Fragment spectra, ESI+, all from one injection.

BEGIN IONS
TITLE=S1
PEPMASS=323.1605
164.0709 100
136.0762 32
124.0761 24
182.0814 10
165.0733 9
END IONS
Best ion formula, uncertain: C16H23N2O5+. Retention time: 3.7 min.
Fragment ions: 124.0761 C7H10NO+; 136.0762 C8H10NO+; 164.0709 C9H10NO2+; 182.0814 C9H12NO3+

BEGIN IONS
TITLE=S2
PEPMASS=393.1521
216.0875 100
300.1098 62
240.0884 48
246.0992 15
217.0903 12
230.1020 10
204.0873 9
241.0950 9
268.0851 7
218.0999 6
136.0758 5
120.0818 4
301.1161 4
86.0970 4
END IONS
Tentatively COC(=O)NC(C(=O)OC)C(O)Cc1c(C)nc2n(C)c3nc[nH]c3c(=O)n12 (C16H20N6O6, [M+H]+). Likely class: Carboxylic acids and derivatives. Retention time: 3.4 min.
Ranked candidates for C16H20N6O6 [M+H]+: 0.65 COC(=O)NC(C(=O)OC)C(O)Cc1c(C)nc2n(C)c3nc[nH]c3c(=O)n12; 0.03 COC(=O)NC(CC(O)c1c(C)nc2n(C)c3nc[nH]c3c(=O)n12)C(=O)OC (in silico); 0.32 not listed
Fragment ions: 120.0818 C8H10N+; 136.0758 C8H10NO+; 230.1020 C10H16NO5+; 246.0992 C11H12N5O2+; 300.1098 C14H14N5O3+ loss of C2H7NO3

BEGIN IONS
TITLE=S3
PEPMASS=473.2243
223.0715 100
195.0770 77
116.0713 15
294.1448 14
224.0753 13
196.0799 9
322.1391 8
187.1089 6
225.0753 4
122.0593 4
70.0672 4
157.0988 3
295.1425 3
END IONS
Best ion formula, uncertain: C20H33N4O9+. Another ion of the same compound would help confirm this. Retention time: 3.1 min.
Fragment ions: 116.0713 C5H10NO2+; 187.1089 C8H15N2O3+; 195.0770 C9H11N2O3+; 223.0715 C10H11N2O4+; 294.1448 C14H20N3O4+; 322.1391 C15H20N3O5+

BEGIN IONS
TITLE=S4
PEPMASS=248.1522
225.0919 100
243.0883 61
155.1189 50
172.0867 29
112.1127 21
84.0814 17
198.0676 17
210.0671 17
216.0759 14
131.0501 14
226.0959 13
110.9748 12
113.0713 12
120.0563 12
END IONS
Small ions: 172.0867 C10H10N3+, 155.1189 C8H15N2O+, 113.0713 C5H9N2O+, 112.1127 C7H14N+, 84.0814 C5H10N+. Often a marker: 84.0814 (lysine or pipecolate immonium); isomers are possible. Formula: undetermined. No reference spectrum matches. Retention time: 3.4 min.

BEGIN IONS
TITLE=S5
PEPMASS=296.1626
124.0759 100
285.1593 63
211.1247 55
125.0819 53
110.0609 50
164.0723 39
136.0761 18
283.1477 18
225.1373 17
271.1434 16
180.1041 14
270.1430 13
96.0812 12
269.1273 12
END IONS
Small ions: 136.0761 C8H10NO+, 125.0819 C5H9N4+, 124.0759 C7H10NO+, 110.0609 C6H8NO+, 96.0812 C6H10N+. Often a marker: 136.0761 (tyrosine immonium); isomers are possible. Formula: undetermined. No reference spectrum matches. Retention time: 4.5 min.

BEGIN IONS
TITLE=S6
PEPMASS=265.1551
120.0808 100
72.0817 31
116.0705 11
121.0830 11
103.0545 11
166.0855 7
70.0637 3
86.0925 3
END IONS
Likely Phenylalanylvaline, CC(C)C(NC(=O)C(N)Cc1ccccc1)C(=O)O or a close isomer (C14H20N2O3, [M+H]+). Likely class: Carboxylic acids and derivatives. Retention time: 3.3 min.
Ranked candidates for C14H20N2O3 [M+H]+: 0.76 Phenylalanylvaline, CC(C)C(NC(=O)C(N)Cc1ccccc1)C(=O)O; 0.24 not listed
Fragment ions: 72.0817 C4H10N+; 103.0545 C8H7+; 116.0705 C5H10NO2+; 120.0808 C8H10N+

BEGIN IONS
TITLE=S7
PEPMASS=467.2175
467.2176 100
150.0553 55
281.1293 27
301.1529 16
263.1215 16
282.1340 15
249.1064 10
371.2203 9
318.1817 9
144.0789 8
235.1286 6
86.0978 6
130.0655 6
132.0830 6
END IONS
Best ion formula, uncertain: C26H31N2O6+. This scan alone may not settle the call. Retention time: 4.2 min.
Fragment ions: 130.0655 C9H8N+; 150.0553 C8H8NO2+; 235.1286 C9H19N2O5+; 281.1293 C17H17N2O2+; 282.1340 C14H20NO5+; 301.1529 C14H23NO6+•; 318.1817 C19H26O4+•; 467.2176 C26H31N2O6+ (precursor)

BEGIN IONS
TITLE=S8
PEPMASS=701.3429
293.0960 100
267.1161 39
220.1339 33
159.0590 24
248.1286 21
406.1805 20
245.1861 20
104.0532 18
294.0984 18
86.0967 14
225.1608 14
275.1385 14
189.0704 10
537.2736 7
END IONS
Small ions: 86.0967 C5H12N+. Candidate ion formulas, none certain: C41H53N2O4S2+, score 0.21. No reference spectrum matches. Retention time: 3.9 min.

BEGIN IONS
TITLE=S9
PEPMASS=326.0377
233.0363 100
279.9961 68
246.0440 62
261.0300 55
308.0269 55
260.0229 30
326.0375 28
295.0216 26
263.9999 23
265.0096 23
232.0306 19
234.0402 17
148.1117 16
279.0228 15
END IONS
Likely Urothion, CSc1c(C(O)CO)sc2nc3nc(N)[nH]c(=O)c3nc12 (C11H11N5O3S2, [M+H]+). Retention time: 3.1 min.
Ranked candidates for C11H11N5O3S2 [M+H]+: 0.76 Urothion, CSc1c(C(O)CO)sc2nc3nc(N)[nH]c(=O)c3nc12; 0.24 not listed
Fragment ions: 233.0363 C9H7N5OS+•; 246.0440 C10H8N5OS+ loss of CH4O2S; 260.0229 C10H6N5O2S+ loss of CH6OS; 279.9961 C9H6N5O2S2+ loss of C2H6O; 308.0269 C11H10N5O2S2+ loss of H2O; 326.0375 C11H12N5O3S2+ (precursor)

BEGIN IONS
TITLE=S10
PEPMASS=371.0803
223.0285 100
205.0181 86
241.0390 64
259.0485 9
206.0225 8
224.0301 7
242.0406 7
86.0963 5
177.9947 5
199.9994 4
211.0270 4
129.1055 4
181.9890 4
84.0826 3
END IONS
Best ion formula, uncertain: C19H16ClN2O4+. This scan alone may not settle the call. Retention time: 3.5 min.

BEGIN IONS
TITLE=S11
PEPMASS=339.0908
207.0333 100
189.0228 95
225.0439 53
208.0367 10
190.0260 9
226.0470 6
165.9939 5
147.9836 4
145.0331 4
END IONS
Reads as siloxane background ion. Retention time: 4.4 min.

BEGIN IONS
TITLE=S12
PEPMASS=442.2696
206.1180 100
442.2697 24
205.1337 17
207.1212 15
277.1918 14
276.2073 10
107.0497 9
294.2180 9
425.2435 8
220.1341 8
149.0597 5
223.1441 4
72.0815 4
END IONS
Likely formula C25H35N3O4 ([M+H]+, ion C25H36N3O4+). Likely class: Phenols. Retention time: 3.6 min.
Ranked candidates for C25H35N3O4 [M+H]+: 0.11 NCCCCN(CCCNC(=O)CCc1ccc(O)cc1)C(=O)CCc1ccc(O)cc1 (in silico); 0.05 O=C(CCc1ccc(O)cc1)NCCCCNCCCNC(=O)CCc1ccc(O)cc1 (in silico); 0.84 not listed
Fragment ions: 107.0497 C7H7O+; 149.0597 C9H9O2+; 205.1337 C12H17N2O+; 206.1180 C12H16NO2+; 220.1341 C13H18NO2+; 223.1441 C12H19N2O2+; 276.2073 C16H26N3O+; 277.1918 C16H25N2O2+; 294.2180 C16H28N3O2+; 425.2435 C25H33N2O4+ loss of NH3; 442.2697 C25H36N3O4+ (precursor)

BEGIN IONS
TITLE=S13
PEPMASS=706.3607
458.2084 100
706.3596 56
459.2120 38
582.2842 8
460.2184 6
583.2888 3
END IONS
Candidate ion formulas, none certain: C40H52NO10+, score 0.17. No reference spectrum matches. Retention time: 4.9 min.

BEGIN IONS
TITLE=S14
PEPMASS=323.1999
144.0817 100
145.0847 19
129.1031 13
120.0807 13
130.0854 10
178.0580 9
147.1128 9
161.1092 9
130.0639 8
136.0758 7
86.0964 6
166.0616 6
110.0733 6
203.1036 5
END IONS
Small ions: 147.1128 C6H15N2O2+, 144.0817 C10H10N+, 129.1031 C6H13N2O+, 120.0807 C8H10N+, 86.0964 C5H12N+. Formula: undetermined. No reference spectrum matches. Retention time: 3.0 min.

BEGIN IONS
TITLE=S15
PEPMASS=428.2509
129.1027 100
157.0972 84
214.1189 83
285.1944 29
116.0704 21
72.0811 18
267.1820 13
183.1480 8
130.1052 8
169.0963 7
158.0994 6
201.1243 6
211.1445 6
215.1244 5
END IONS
Tentatively CC(C)C(NC(=O)CN)C(=O)NCC(=O)NC(C(=O)N1CCCC1C(=O)O)C(C)C or a related isomer (C19H33N5O6, [M+H]+). Likely class: Polypeptides. Retention time: 3.4 min.
Ranked candidates for C19H33N5O6 [M+H]+: 0.61 CC(C)C(NC(=O)CN)C(=O)NCC(=O)NC(C(=O)N1CCCC1C(=O)O)C(C)C; 0.39 not listed
Fragment ions: 72.0811 C4H10N+; 116.0704 C5H10NO2+; 129.1027 C6H13N2O+; 157.0972 C7H13N2O2+; 201.1243 C9H17N2O3+; 211.1445 C11H19N2O2+; 214.1189 C9H16N3O3+

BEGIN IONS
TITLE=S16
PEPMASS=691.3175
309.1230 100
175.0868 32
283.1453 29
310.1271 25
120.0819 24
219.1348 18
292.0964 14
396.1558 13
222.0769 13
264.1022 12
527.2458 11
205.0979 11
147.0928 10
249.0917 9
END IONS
Best ion formula, uncertain: C33H47N4O12+. Retention time: 3.7 min.
Fragment ions: 120.0819 C8H10N+; 147.0928 C9H11N2+; 175.0868 C10H11N2O+; 205.0979 C11H13N2O2+; 219.1348 C9H19N2O4+; 222.0769 C11H12NO4+; 249.0917 C17H13O2+; 264.1022 C17H14NO2+; 283.1453 C17H19N2O2+; 292.0964 C18H14NO3+; 309.1230 C18H17N2O3+; 396.1558 C21H22N3O5+; 527.2458 C24H37N3O10+•

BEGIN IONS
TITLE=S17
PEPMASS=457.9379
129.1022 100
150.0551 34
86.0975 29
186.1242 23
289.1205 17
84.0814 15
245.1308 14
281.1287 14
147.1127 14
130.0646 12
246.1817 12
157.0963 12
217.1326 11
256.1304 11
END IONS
Small ions: 147.1127 C6H15N2O2+, 130.0646 C9H8N+, 84.0814 C5H10N+. Often a marker: 84.0814 (lysine or pipecolate immonium); isomers are possible. Formula: undetermined. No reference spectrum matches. Retention time: 3.6 min.

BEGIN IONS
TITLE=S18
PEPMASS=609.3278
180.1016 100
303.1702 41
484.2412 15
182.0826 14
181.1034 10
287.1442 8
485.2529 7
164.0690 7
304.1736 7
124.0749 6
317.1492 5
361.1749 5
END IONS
Likely formula C33H44N4O7 ([M+H]+, ion C33H45N4O7+). Retention time: 5.0 min.
Ranked candidates for C33H44N4O7 [M+H]+: 0.30 CCC1=C(C)C(Cc2[nH]c(Cc3[nH]c(CC4NC(=O)C(C)=C4CCO)c(C)c3CCC(=O)O)c(CCC(=O)O)c2C)NC1=O; 0.04 CC=C1C(=O)NC(Cc2[nH]c(Cc3[nH]c(=CC4NC(=O)C(C)C4CC)c(=CO)c3CCC(=O)O)c(CCC(=O)O)c2C)C1C; 0.04 CCC1C(=O)NC(Cc2[nH]c(Cc3[nH]c(C=C4NC(=O)C(C)C4CC)c(C)c3CCC(=O)O)c(CCC(=O)O)c2C)C1=CO; 0.62 not listed
Fragment ions: 180.1016 C10H14NO2+; 287.1442 C21H19O+; 303.1702 C17H23N2O3+; 317.1492 C17H21N2O4+; 361.1749 C19H25N2O5+

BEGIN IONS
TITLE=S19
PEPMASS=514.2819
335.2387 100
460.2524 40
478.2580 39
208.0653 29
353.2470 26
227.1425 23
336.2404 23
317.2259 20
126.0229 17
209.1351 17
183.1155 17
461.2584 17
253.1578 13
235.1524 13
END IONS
Tentatively 7-oxo-taurodeoxycholate, CC(CCC(=O)NCCS(=O)(=O)O)C1CCC2C3C(=O)CC4CC(O)CCC4(C)C3CC(O)C12C (C26H43NO7S, [M+H]+). Retention time: 4.8 min.
Ranked candidates for C26H43NO7S [M+H]+: 0.51 7-oxo-taurodeoxycholate, CC(CCC(=O)NCCS(=O)(=O)O)C1CCC2C3C(=O)CC4CC(O)CCC4(C)C3CC(O)C12C; 0.49 not listed
Fragment ions: 126.0229 C2H8NO3S+; 208.0653 C7H14NO4S+; 227.1425 C16H19O+; 235.1524 C15H23S+; 317.2259 C24H29+; 335.2387 C24H31O+; 353.2470 C24H33O2+; 460.2524 C26H38NO4S+ loss of 3 H2O

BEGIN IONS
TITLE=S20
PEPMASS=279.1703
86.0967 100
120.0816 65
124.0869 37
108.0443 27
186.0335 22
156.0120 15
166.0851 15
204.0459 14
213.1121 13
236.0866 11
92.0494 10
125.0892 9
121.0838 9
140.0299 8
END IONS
Tentatively H-Ile-Phe, CCC(C)C(N)C(=O)NC(Cc1ccccc1)C(=O)O or a related isomer (C15H22N2O3, [M+H]+). Likely class: Carboxylic acids and derivatives. Retention time: 3.5 min.
Ranked candidates for C15H22N2O3 [M+H]+: 0.27 H-Ile-Phe, CCC(C)C(N)C(=O)NC(Cc1ccccc1)C(=O)O; 0.07 H-Leu-Phe-OH, CC(C)CC(N)C(=O)NC(Cc1ccccc1)C(=O)O; 0.66 not listed
Fragment ions: 86.0967 C5H12N+; 92.0494 C6H6N+; 108.0443 C6H6NO+; 120.0816 C8H10N+

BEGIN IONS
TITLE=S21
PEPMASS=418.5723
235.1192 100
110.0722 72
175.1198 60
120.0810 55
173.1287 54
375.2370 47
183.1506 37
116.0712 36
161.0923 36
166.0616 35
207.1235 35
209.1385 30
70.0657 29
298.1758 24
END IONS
Small ions: 161.0923 C6H13N2O3+, 120.0810 C8H10N+, 116.0712 C5H10NO2+, 70.0657 C4H8N+. Often a marker: 120.0810 (phenylalanine immonium), 70.0657 (proline immonium); isomers are possible. Formula: undetermined. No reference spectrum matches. Retention time: 3.9 min.

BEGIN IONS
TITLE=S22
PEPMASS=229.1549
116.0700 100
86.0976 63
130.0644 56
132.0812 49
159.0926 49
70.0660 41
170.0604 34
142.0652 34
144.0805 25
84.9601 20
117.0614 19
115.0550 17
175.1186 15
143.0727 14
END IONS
Likely formula C11H20N2O3 ([M+H]+, ion C11H21N2O3+). Retention time: 3.0 min.
Ranked candidates for C11H20N2O3 [M+H]+: 0.24 H-Ile-Pro-OH, CCC(C)C(N)C(=O)N1CCCC1C(=O)O; 0.22 Leucylproline, CC(C)CC(N)C(=O)N1CCCC1C(=O)O; 0.54 not listed
Fragment ions: 70.0660 C4H8N+; 115.0550 C9H7+; 116.0700 C5H10NO2+; 132.0812 C9H10N+ loss of C2H11NO3; 143.0727 C10H9N+•; 144.0805 C10H10N+ loss of CH11NO3; 159.0926 C10H11N2+ loss of CH10O3

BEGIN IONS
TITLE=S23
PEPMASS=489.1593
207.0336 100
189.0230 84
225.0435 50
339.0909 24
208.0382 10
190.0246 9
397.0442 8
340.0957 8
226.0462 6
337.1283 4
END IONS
Reads as siloxane background ion. Retention time: 4.5 min.

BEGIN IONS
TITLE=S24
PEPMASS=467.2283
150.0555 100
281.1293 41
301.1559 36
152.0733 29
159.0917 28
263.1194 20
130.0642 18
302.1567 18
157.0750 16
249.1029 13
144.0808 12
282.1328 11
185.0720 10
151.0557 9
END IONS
Best ion formula, uncertain: C25H31N4O5+. Retention time: 4.2 min.
Fragment ions: 144.0808 C10H10N+; 150.0555 C8H8NO2+; 159.0917 C10H11N2+; 185.0720 C11H9N2O+; 249.1029 C16H13N2O+; 263.1194 C17H15N2O+; 281.1293 C17H17N2O2+; 301.1559 C17H21N2O3+

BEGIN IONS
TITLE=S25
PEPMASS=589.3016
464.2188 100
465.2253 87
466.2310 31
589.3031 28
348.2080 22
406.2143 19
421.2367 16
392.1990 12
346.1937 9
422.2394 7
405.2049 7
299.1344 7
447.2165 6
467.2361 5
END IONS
Likely formula C33H40N4O6 ([M+H]+, ion C33H41N4O6+). Likely class: Tetrapyrroles and derivatives. Retention time: 5.0 min.
Ranked candidates for C33H40N4O6 [M+H]+: 0.13 CC=C1C(=CC2=NC(=Cc3[nH]c(CC4NC(=O)C(CC)=C4C)c(C)c3CCC(=O)O)C(CCC(=O)O)=C2C)NC(=O)C1C (in silico); 0.87 not listed
Fragment ions: 299.1344 C12H19N4O5+; 348.2080 C22H26N3O+; 406.2143 C24H28N3O3+; 447.2165 C28H31O5+; 464.2188 C26H30N3O5+; 465.2253 C26H31N3O5+•; 589.3031 C33H41N4O6+ (precursor)

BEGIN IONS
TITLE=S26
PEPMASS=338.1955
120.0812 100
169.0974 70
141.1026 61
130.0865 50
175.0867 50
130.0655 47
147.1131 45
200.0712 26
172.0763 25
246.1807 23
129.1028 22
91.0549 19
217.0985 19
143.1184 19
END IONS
Small ions: 147.1131 C6H15N2O2+, 143.1184 C7H15N2O+, 141.1026 C7H13N2O+, 130.0865 C6H12NO2+, 130.0655 C9H8N+, 129.1028 C6H13N2O+, 120.0812 C8H10N+, 91.0549 C7H7+. Often a marker: 130.0655 (indole methylene), 120.0812 (phenylalanine immonium), 91.0549 (benzyl or tropylium); isomers are possible. Candidate ion formulas, none certain: C14H24N7O3+, score 0.12. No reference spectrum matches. Retention time: 3.3 min.

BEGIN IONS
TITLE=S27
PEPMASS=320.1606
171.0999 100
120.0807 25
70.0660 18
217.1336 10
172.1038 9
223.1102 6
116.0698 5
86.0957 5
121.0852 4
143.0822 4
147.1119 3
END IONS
Tentatively Pro-Phe-Gly, O=C(O)CNC(=O)C(Cc1ccccc1)NC(=O)C1CCCN1 or a related isomer (C16H21N3O4, [M+H]+). Retention time: 3.3 min.
Ranked candidates for C16H21N3O4 [M+H]+: 0.61 Pro-Phe-Gly, O=C(O)CNC(=O)C(Cc1ccccc1)NC(=O)C1CCCN1; 0.39 not listed
Fragment ions: 70.0660 C4H8N+; 86.0957 C5H12N+; 120.0807 C8H10N+; 217.1336 C13H17N2O+

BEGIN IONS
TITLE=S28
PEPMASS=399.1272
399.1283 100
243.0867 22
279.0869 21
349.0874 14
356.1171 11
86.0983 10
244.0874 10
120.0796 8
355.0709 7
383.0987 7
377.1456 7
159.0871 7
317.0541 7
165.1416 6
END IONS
Tentatively Riboflavin, Cc1cc2nc3c(=O)[nH]c(=O)nc-3n(CC(O)C(O)C(O)CO)c2cc1C (C17H20N4O6, [M+Na]+). Likely class: Pteridines and derivatives. Retention time: 3.5 min.
Ranked candidates for C17H20N4O6 [M+Na]+: 0.64 Riboflavin, Cc1cc2nc3c(=O)[nH]c(=O)nc-3n(CC(O)C(O)C(O)CO)c2cc1C; 0.36 not listed
Fragment ions: 120.0796 C6H11NNa+; 159.0871 C5H11N4O2+; 383.0987 C16H16N4NaO6+ loss of CH4; 399.1283 C17H20N4NaO6+ (precursor)

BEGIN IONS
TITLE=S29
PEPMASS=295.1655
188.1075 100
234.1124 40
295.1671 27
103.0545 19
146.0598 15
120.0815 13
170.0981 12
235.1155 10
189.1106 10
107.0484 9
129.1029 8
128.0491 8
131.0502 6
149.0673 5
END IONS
Tentatively H-Tyr-Leu-OH, CC(C)CC(NC(=O)C(N)Cc1ccc(O)cc1)C(=O)O or a related isomer (C15H22N2O4, [M+H]+). Likely class: Carboxylic acids and derivatives. This scan alone may not settle the call. Retention time: 3.2 min.
Fragment ions: 103.0545 C8H7+; 107.0484 C7H7O+; 120.0815 C8H10N+; 128.0491 C9H6N+; 129.1029 C6H13N2O+; 131.0502 C9H7O+; 146.0598 C9H8NO+; 188.1075 C12H14NO+; 234.1124 C13H16NO3+ loss of C2H7NO; 295.1671 C15H23N2O4+ (precursor)

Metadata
Sample origin: Acinonyx jubatus
MS platform: maXis
Preparation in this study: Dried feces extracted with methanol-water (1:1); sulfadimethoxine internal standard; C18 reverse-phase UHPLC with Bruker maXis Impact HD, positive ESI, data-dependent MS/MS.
Run details: material: feces; time: Pre-transition; method: C18 positive ESI maXis; health: healthy; treatment: diet change to new meat diet
Dataset: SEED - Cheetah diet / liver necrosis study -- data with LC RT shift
